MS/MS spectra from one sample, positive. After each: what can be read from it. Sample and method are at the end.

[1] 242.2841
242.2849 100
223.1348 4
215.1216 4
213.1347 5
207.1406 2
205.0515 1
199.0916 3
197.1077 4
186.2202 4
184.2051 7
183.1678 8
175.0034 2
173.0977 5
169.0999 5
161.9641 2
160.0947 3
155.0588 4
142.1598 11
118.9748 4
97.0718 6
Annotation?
Tentative composition C16H36N+. Retention time: 590 s.

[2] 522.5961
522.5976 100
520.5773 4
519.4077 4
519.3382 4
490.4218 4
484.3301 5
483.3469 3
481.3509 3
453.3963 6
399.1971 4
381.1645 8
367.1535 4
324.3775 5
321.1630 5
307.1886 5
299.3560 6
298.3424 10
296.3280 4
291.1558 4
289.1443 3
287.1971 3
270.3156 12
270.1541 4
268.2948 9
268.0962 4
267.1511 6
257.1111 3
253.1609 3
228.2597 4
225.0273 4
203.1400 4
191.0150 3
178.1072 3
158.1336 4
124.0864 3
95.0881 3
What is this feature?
Tentative composition C36H76N+. Retention time: 589 s.

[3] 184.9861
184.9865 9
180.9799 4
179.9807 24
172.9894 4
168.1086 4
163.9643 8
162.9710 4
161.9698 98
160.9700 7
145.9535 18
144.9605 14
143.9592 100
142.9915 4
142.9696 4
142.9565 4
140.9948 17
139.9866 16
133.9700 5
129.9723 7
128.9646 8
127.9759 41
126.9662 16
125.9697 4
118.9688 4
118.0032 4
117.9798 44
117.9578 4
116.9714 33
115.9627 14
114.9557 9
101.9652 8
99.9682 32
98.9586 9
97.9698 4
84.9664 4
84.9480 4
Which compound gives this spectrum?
Reads as inorganic or metal-containing ion. Retention time: 598 s.

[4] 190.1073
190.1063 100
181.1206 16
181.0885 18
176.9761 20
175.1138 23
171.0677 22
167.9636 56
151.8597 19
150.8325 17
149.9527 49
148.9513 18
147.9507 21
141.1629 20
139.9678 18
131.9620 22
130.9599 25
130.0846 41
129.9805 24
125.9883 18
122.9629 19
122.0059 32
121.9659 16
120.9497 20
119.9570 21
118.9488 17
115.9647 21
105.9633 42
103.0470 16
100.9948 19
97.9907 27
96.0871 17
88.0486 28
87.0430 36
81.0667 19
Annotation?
Tentative composition C8H16NO4+. This scan alone may not settle the call. Some main peaks are unassigned, so the spectrum may be mixed. Retention time: 599 s.

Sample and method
Source given for the study: environmental samples
Mass spectrometer: maXis
Run details: material: house surface swab; setting: houses along an urbanization gradient, Amazon
Title: Amazon urbanization - housing analysis
MassIVE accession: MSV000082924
